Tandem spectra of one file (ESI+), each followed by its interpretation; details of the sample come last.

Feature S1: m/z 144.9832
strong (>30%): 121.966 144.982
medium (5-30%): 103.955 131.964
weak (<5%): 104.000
The ion is C5H2N2NaS+. This scan alone may not settle the call. It comes off at 9.7 min.

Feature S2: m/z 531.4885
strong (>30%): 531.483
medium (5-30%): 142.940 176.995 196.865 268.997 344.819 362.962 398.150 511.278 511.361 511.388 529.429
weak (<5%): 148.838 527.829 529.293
The ion is C32H64N2NaO2+. This ion alone may not settle the call. It comes off at 9.7 min.

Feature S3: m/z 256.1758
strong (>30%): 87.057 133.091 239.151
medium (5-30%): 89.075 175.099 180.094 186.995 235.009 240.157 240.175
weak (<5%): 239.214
The ion is C10H26NO6+. This scan alone may not settle the call. Much of the strong signal is not assigned to this ion. It comes off at 9.7 min.

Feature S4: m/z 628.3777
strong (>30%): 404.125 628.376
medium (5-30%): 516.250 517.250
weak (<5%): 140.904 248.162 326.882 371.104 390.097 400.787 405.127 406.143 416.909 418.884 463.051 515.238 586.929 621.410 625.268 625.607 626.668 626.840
Tentatively Bemotrizinol, CCCCC(CC)COc1ccc(-c2nc(-c3ccc(OC)cc3)nc(-c3ccc(OCC(CC)CCCC)cc3O)n2)c(O)c1 (C38H49N3O5, [M+H]+). This scan alone may not settle the call. It comes off at 9.9 min.
Structure candidates for C38H49N3O5 [M+H]+, most likely first: Bemotrizinol, CCCCC(CC)COc1ccc(-c2nc(-c3ccc(OC)cc3)nc(-c3ccc(OCC(CC)CCCC)cc3O)n2)c(O)c1, p=53%; CCCCC(CC)COc1cc(O)cc(-c2nc(-c3ccc(OC)cc3)nc(-c3ccc(OCC(CC)CCCC)cc3O)n2)c1, p=3%; other, p=44%

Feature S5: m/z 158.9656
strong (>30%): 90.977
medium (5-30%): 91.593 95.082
Likely salt cluster ion: C2H2O4Na3+. This scan alone may not settle the call. It comes off at 9.9 min.

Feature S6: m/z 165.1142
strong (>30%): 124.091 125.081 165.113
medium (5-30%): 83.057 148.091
The ion is C8H13N4+. This scan alone may not settle the call. It comes off at 9.9 min.

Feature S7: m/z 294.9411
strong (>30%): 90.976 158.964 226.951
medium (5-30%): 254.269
Likely salt cluster ion: C4O4F6Na3+. It comes off at 9.9 min.

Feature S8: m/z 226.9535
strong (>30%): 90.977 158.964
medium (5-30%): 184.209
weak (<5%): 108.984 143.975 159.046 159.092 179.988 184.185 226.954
Likely salt cluster ion: C3HO4F3Na3+. It comes off at 9.9 min.

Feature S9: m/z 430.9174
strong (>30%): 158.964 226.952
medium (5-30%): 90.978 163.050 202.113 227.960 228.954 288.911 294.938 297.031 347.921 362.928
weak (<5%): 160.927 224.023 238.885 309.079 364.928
Likely inorganic or metal-containing ion. This scan alone may not settle the call. It comes off at 10.0 min.

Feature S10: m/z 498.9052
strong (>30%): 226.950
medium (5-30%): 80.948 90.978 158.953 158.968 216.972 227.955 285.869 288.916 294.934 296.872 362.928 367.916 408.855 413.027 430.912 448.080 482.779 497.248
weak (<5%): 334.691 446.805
Likely inorganic or metal-containing ion. It comes off at 10.0 min.

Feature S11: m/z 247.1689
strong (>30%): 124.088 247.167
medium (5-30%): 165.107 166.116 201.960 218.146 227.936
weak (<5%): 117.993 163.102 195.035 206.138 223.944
Best ion formula, uncertain: C12H19N6+. This scan alone may not settle the call. It comes off at 10.0 min.

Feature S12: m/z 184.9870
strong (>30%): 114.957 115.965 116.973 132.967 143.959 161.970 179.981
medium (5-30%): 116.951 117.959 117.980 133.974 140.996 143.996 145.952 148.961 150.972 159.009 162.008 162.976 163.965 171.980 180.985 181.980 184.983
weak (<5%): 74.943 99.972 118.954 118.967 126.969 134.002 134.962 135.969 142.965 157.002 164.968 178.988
Likely inorganic or metal-containing ion. It comes off at 10.0 min.

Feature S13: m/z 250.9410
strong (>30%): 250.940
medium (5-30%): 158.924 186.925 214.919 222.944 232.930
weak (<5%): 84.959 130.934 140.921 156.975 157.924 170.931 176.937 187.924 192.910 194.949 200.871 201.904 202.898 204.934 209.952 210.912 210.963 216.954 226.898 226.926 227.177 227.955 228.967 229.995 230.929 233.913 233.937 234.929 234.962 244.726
Likely inorganic or metal-containing ion. It comes off at 10.0 min.

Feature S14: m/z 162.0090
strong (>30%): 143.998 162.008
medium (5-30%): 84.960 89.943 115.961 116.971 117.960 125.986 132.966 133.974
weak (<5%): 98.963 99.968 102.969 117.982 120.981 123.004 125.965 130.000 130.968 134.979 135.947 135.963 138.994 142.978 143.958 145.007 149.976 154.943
Likely inorganic or metal-containing ion. This scan alone may not settle the call. It comes off at 10.0 min.

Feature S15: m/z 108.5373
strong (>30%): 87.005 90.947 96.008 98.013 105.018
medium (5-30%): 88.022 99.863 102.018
Likely inorganic or metal-containing ion. This scan alone may not settle the call. It comes off at 10.0 min.

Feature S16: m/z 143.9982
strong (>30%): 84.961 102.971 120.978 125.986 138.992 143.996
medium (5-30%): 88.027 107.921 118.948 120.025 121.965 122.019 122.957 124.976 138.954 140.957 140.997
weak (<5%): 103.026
Likely inorganic or metal-containing ion. It comes off at 10.0 min.

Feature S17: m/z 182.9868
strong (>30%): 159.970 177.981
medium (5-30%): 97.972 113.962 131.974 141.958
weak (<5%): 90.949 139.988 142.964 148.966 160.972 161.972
Likely inorganic or metal-containing ion. It comes off at 10.0 min.

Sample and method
Organism or sample type: Homo sapiens
Acquired on: maXis
Material: facial skin swab
Method: C18 reverse phase, ESI positive, maXis
Clinical group: healthy
Extract: ethanol-water 1:1
Dataset: Shiseido skin samples
